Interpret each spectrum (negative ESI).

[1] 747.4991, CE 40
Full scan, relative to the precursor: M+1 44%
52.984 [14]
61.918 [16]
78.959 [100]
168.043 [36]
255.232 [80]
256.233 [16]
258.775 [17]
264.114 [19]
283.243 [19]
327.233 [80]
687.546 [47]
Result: C43H72O8P-; most likely C43H73O8P as [M-H]-. No structure assigned. Elutes at 12.9 min.
Annotated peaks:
78.959: O3P-
255.232: C16H31O2-
283.243: C21H31-
Structure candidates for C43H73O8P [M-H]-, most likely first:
CCC=CCC=CCC=CCC=CCC=CCC=CCCC(=O)OC(COC(=O)CCCCCCCCCCCCCCC)COP(=O)(O)OCC (0.22)
CCC=CCC=CCC=CCC=CCC=CCCCC(=O)OC(COC(=O)CCCCCCCC=CCCCCCCCC)COP(=O)(O)OCC (0.07)
CCC=CCC=CCC=CCC=CCC=CCC=CCCC(=O)OC(COC(=O)CCCCCCCCCCCCCCCC)COP(=O)(O)OC (0.06)
CCC=CCC=CCC=CCC=CCC=CCC=CCCC(=O)OCC(COP(=O)(O)OCC)OC(=O)CCCCCCCCCCCCCCC (in silico) (0.03)
something else (0.62)

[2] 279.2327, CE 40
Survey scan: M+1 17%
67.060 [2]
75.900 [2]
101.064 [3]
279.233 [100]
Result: Tentative composition C18H31O2-. May be an in-source fragment. Elutes at 12.9 min.

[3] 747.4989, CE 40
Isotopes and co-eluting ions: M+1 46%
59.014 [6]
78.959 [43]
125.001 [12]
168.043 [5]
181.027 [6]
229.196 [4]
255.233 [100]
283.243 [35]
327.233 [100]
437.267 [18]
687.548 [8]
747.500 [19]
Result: C43H72O8P-; most likely C43H73O8P as [M-H]-. No structure assigned. Elutes at 12.8 min.
Annotated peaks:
59.014: C2H3O2-
78.959: O3P-
125.001: C2H6O4P-
181.027: C5H10O5P-
229.196: C17H25-
255.233: C16H31O2-
283.243: C21H31-
747.500: C43H72O8P- (precursor)
Structure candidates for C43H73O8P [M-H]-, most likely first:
CCC=CCC=CCC=CCC=CCC=CCC=CCCC(=O)OC(COC(=O)CCCCCCCCCCCCCCC)COP(=O)(O)OCC (0.30)
CCC=CCC=CCC=CCC=CCC=CCCCC(=O)OC(COC(=O)CCCCCCCC=CCCCCCCCC)COP(=O)(O)OCC (0.12)
CCC=CCC=CCC=CCC=CCC=CCC=CCCC(=O)OCC(COP(=O)(O)OCC)OC(=O)CCCCCCCCCCCCCCC (in silico) (0.04)
something else (0.54)

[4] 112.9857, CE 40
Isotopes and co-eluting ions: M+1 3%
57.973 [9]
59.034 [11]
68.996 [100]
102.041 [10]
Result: [M-H]- of C2HF3O2; best candidate, uncertain: Trifluoroacetic acid, O=C(O)C(F)(F)F. Elutes at 12.8 min.
Annotated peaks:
68.996: CF3- (loss of CO2)
Structure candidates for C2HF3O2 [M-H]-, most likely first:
Trifluoroacetic acid, O=C(O)C(F)(F)F (0.54)
2,2-difluoro-2-hydroxyacetyl fluoride, O=C(F)C(O)(F)F (0.10)
3,3,4-trifluorodioxetane, FC1OOC1(F)F (0.05)
something else (0.31)

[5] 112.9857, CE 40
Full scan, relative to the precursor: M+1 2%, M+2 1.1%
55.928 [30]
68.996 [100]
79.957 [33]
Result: [M-H]- of C2HF3O2; best candidate, uncertain: Trifluoroacetic acid, O=C(O)C(F)(F)F. Elutes at 13.0 min.
Annotated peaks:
68.996: CF3- (loss of CO2)
Structure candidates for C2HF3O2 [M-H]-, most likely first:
Trifluoroacetic acid, O=C(O)C(F)(F)F (0.53)
2,2-difluoro-2-hydroxyacetyl fluoride, O=C(F)C(O)(F)F (0.10)
3,3,4-trifluorodioxetane, FC1OOC1(F)F (0.05)
something else (0.32)

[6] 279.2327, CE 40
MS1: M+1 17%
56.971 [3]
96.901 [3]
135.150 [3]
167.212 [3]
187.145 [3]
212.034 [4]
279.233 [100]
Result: Ion formula C18H31O2-; adduct and structure open. May be an in-source fragment. Elutes at 12.8 min.

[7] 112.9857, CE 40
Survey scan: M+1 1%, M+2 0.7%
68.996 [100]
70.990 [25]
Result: C2F3O2-; most likely C2HF3O2 as [M-H]-. No structure assigned. A better scan would help confirm this. Elutes at 12.8 min.
Annotated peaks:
68.996: CF3- (loss of CO2)
Structure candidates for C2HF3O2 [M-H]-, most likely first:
Trifluoroacetic acid, O=C(O)C(F)(F)F (0.43)
2,2-difluoro-2-hydroxyacetyl fluoride, O=C(F)C(O)(F)F (0.08)
3,3,4-trifluorodioxetane, FC1OOC1(F)F (0.04)
something else (0.45)

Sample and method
Species: Homo sapiens
Acquired on: Thermo Q Exactive HF-X Orbitrap
Preparation in this study: Cells extracted with methanol:acetonitrile:water (2:2:1), dried, reconstituted in 50% methanol; UPLC BEH C18, positive and negative ESI, Q Exactive HF-X, full scan 70-1050 m/z with data-dependent MS/MS.
Method: reversed phase C18, negative mode
Treatment: beta-glucan plus physiologic carbon sources
Material: monocytes (cultured cells)
Sample metadata: chromatography: Reversed phase; ACQUITY UPLC BEH C18 (100 x 2.1mm,1.7um); sample source: Cultured cells
Dataset: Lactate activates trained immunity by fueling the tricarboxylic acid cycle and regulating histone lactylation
